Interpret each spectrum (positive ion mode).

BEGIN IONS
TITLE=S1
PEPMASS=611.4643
173.152 19 C10H21O2+
214.154 14
232.198 9
243.177 15
277.221 10
286.220 11
365.141 8
423.360 100 C30H47O+
424.364 31
577.459 8
593.447 9 C39H61O4+ (loss of H2O)
609.440 8
609.450 19
609.946 14
END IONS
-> Ion formula probably C39H63O5+. The call may need more than this one scan. RT = 8.9 min

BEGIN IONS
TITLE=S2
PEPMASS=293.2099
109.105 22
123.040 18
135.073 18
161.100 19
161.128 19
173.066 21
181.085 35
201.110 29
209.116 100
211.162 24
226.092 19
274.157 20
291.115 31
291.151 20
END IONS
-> Ion formula probably C18H29O3+. This scan alone may not settle the call. RT = 3.8 min

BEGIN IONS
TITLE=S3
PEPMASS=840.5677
95.050 7 C6H7O+
133.086 7 C6H13O3+
194.102 8 C7H16NO5+
213.016 9
233.191 14 C16H25O+
365.131 18
445.287 8 C34H37+
583.849 7
619.401 8 C32H59O11+
788.511 8 C41H74NO13+ (loss of CH8O2)
823.531 7 C42H79O15+ (loss of NH3)
837.494 9
838.549 8
840.564 100 C42H82NO15+ precursor
END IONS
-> Ion formula probably C42H82NO15+. The call may need more than this one scan. RT = 6.0 min

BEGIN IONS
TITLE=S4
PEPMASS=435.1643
152.043 14
153.057 13
167.068 100 C9H11O3+
181.047 59 C9H9O4+
221.081 28 C12H13O4+
233.079 65 C13H13O4+
235.097 45 C13H15O4+
251.089 25 C13H15O5+
263.089 19 C14H15O5+
387.143 20 C21H23O7+ (loss of CH4O2)
399.145 24 C22H23O7+ (loss of 2 H2O)
417.152 84 C22H25O8+ (loss of H2O)
418.154 32
435.170 17
END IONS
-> [M+H]+ of C22H26O9; best candidate, uncertain: Ciwujiatone, COc1cc(C(=O)C2COC(c3cc(OC)c(O)c(OC)c3)C2CO)cc(OC)c1O. Class: Furanoid lignans. RT = 2.8 min.
Chance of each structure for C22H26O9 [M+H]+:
Ciwujiatone, COc1cc(C(=O)C2COC(c3cc(OC)c(O)c(OC)c3)C2CO)cc(OC)c1O (0.58)
not listed (0.42)

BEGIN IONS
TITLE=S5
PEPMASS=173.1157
95.083 42 C7H11+ (loss of C2H6O3)
109.101 26 C8H13+ (loss of CH2O2 + H2O)
110.104 12
111.108 8
113.059 12 C6H9O2+ (loss of C3H8O)
114.060 10
115.048 8
119.083 17 C9H11+ (loss of 3 H2O)
127.110 10 C8H15O+ (loss of CH2O2)
137.094 34 C9H13O+ (loss of 2 H2O)
138.100 8
155.105 100 C9H15O2+ (loss of H2O)
156.106 15
163.064 8
END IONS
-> Ion formula probably C9H17O3+. This scan alone may not settle the call. RT = 3.7 min

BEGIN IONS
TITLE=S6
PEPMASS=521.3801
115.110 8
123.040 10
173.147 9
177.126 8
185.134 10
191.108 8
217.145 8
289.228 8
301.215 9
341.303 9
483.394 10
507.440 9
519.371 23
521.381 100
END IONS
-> Ion formula probably C29H54NaO6+. Another ion of the same compound would help confirm this. RT = 8.4 min

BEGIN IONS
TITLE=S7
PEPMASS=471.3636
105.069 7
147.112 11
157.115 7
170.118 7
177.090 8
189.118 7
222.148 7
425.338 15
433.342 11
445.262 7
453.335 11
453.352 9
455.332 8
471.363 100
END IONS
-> Ion formula C25H52NaO6+; adduct and structure open. Another ion of the same compound would help confirm this. RT = 7.7 min

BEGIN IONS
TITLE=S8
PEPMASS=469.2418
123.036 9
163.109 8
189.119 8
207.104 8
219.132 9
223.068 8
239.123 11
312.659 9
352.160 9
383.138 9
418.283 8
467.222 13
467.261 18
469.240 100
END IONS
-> Ion formula probably C22H38NaO9+. Another ion of the same compound would help confirm this. RT = 4.5 min

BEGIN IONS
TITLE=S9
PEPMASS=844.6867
91.054 12 C7H7+
122.098 12
223.107 8
231.201 9
272.199 8 C18H26NO+
273.184 10 C18H25O2+
682.635 100 C42H84NO5+
683.636 46
684.650 12 C42H86NO5+
841.116 19
841.620 23
842.111 13
842.605 11
844.685 13 C48H94NO10+ precursor
END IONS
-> Likely formula C48H93NO10 ([M+H]+, ion C48H94NO10+). RT = 9.9 min

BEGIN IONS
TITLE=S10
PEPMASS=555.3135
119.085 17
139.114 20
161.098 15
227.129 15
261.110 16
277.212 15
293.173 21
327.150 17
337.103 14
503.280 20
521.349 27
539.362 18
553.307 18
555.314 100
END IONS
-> Ion formula probably C27H48NaO10+. Another ion of the same compound would help confirm this. RT = 4.8 min

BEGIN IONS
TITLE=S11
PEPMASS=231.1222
108.085 10
111.080 15 C7H11O+
122.105 10
139.073 14
149.094 11 C10H13O+ (loss of CH6O4)
157.083 50 C8H13O3+ (loss of C3H6O2)
167.103 18
175.095 29 C8H15O4+ (loss of C3H4O)
177.091 12 C11H13O2+ (loss of 3 H2O)
181.087 10 C10H13O3+ (loss of CH6O2)
195.100 16 C11H15O3+ (loss of 2 H2O)
206.069 13
213.111 39 C11H17O4+ (loss of H2O)
231.121 100 C11H19O5+ precursor
END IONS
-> Ion formula probably C11H19O5+. RT = 2.6 min

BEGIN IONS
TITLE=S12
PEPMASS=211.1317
95.046 33
105.031 24 C7H5O+
105.068 23 C8H9+
119.084 20 C9H11+ (loss of C3H8O3)
135.081 17 C9H11O+ (loss of C3H8O2)
149.058 50 C9H9O2+ (loss of C3H10O)
151.111 18 C10H15O+ (loss of C2H4O2)
157.101 28 C12H13+ (loss of 3 H2O)
165.126 21 C11H17O+ (loss of CH2O2)
175.110 29 C12H15O+ (loss of 2 H2O)
184.089 23
193.121 100 C12H17O2+ (loss of H2O)
209.078 20
211.132 50 C12H19O3+ precursor
END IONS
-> Ion formula probably C12H19O3+. RT = 4.4 min

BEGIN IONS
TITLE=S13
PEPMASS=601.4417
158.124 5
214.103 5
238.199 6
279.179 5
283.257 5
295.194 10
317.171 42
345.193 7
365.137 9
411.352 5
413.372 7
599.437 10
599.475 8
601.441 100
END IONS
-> Ion formula probably C35H62NaO6+. Another ion of the same compound would help confirm this. RT = 9.4 min

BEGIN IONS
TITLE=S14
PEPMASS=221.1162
105.032 100 C7H5O+
106.037 8
116.977 8
125.057 7 C7H9O2+ (loss of C6H8O)
149.022 8 C8H5O3+ (loss of C5H12)
149.072 8
160.994 8
163.075 65 C10H11O2+ (loss of C3H6O)
163.115 10
164.079 15
165.081 11
200.085 8
201.088 8
205.094 8
END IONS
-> Ion formula C13H17O3+; adduct and structure open. This scan alone may not settle the call. RT = 5.3 min

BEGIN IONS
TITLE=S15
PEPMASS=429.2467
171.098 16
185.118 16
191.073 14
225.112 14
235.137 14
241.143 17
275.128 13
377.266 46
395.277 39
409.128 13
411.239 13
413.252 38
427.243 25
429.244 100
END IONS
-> Ion formula probably C22H37O8+. Another ion of the same compound would help confirm this. Some main peaks are unassigned, so the spectrum may be mixed. RT = 4.5 min

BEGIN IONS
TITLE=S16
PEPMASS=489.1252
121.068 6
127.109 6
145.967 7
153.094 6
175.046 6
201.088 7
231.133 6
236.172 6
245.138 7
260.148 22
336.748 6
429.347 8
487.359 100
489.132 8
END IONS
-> Ion formula probably C21H22ClN6O6+. This scan alone may not settle the call. Some main peaks are unassigned, so the spectrum may be mixed. RT = 7.0 min

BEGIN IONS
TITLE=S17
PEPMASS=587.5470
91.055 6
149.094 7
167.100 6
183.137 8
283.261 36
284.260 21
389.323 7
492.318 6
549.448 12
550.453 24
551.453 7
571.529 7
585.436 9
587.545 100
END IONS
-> Ion formula C36H72N2NaO2+; adduct and structure open. Another ion of the same compound would help confirm this. RT = 9.8 min

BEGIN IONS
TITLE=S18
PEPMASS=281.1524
107.047 39 C7H7O+
108.051 15
115.054 14 C9H7+
133.062 52 C9H9O+
147.079 29 C10H11O+
163.074 14 C10H11O2+
187.110 33 C13H15O+ (loss of C6H6O)
197.056 30
199.071 16
211.074 66 C14H11O2+ (loss of C5H10)
213.089 16 C14H13O2+ (loss of C5H8)
225.088 27 C15H13O2+ (loss of C4H8)
239.109 16
281.152 100 C19H21O2+ precursor
END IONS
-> Ion formula probably C19H21O2+. This scan alone may not settle the call. RT = 4.5 min.
Chance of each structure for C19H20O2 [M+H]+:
4-O-Methylhonokiol, C=CCc1ccc(O)c(-c2ccc(OC)c(CC=C)c2)c1 (0.17)
Oc1ccc2cc1Oc1ccc(cc1)CC=CCCCC2 (0.04)
Oc1ccc2cc1Cc1cc(ccc1O)C21CCCCC1 (0.03)
not listed (0.76)

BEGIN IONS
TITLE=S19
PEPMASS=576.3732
105.067 11 C8H9+
133.086 11 C6H13O3+
227.124 63 C12H19O4+
261.107 13
337.106 13
365.132 20
371.241 52 C20H35O6+
372.244 14
397.221 37
415.233 100 C21H35O8+
416.233 14
483.351 12 C24H51O9+ (loss of C5H3NO)
541.336 44 C29H49O9+ (loss of H2O + NH3)
542.336 11 C28H48NO9+ (loss of CH6O)
END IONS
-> Ion formula probably C29H54NO10+. RT = 6.3 min

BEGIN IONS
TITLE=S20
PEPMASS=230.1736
95.085 7 C7H11+
108.996 6
130.049 7 C5H8NO3+
137.095 12 C9H13O+ (loss of C3H11NO2)
144.998 7
146.053 6
170.102 7
175.145 7
184.168 100 C11H22NO+ (loss of CH2O2)
185.173 15
186.174 7
223.094 7
228.164 9
230.171 8
END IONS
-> Ion formula probably C12H24NO3+. RT = 2.6 min

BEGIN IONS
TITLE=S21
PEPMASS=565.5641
281.293 29 C18H37N2+
282.277 65 C18H36NO+
283.282 12
299.308 23
300.311 10
304.224 6
309.325 18 C20H41N2+
310.308 55 C20H40NO+
311.311 31
311.934 6
327.335 16 C20H43N2O+
523.405 6
563.476 7
565.567 100 C36H73N2O2+ precursor
END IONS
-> Likely N-[2-(hexadecanoylamino)ethyl]octadecanamide, CCCCCCCCCCCCCCCCCC(=O)NCCNC(=O)CCCCCCCCCCCCCCC or a close isomer (C36H72N2O2, [M+H]+). RT = 9.8 min.
Chance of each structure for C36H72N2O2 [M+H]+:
N-[2-(hexadecanoylamino)ethyl]octadecanamide, CCCCCCCCCCCCCCCCCC(=O)NCCNC(=O)CCCCCCCCCCCCCCC (0.73)
not listed (0.27)

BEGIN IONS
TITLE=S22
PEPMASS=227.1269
99.041 15
109.098 27
123.080 31 C8H11O+
125.094 39 C8H13O+
137.093 16
151.110 68 C10H15O+ (loss of C2H4O3)
167.141 16
169.121 16 C10H17O2+ (loss of C2H2O2)
171.102 19 C9H15O3+ (loss of C3H4O)
189.111 23 C9H17O4+ (loss of C3H2)
191.144 32
209.152 100
210.155 22
227.126 82 C12H19O4+ precursor
END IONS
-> Ion formula probably C12H19O4+. May be an in-source fragment. RT = 3.0 min

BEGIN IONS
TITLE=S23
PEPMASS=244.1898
104.070 7 C4H10NO2+
125.096 8 C8H13O+
130.123 16 C7H16NO+
141.091 15 C8H13O2+
149.095 9 C10H13O+ (loss of C3H13NO2)
171.102 11 C9H15O3+ (loss of C4H11N)
180.170 7
198.185 100 C12H24NO+ (loss of CH2O2)
199.133 7 C11H19O3+ (loss of C2H7N)
199.188 10
219.087 6
225.109 9
225.144 8
244.189 36 C13H26NO3+ precursor
END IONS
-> Ion formula probably C13H26NO3+. RT = 3.0 min

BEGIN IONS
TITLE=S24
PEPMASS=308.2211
121.094 10
122.035 11
143.070 10 C7H11O3+
153.088 12
164.103 24
177.054 11
192.138 100 C12H18NO+
193.140 15
272.195 10
290.210 52 C18H28NO2+ (loss of H2O)
291.210 21
293.210 46
306.208 21
308.219 35 C18H30NO3+ precursor
END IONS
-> Ion formula probably C18H30NO3+. RT = 5.7 min

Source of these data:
Species: Homo sapiens
MS platform: maXis
Material: skin swab
Data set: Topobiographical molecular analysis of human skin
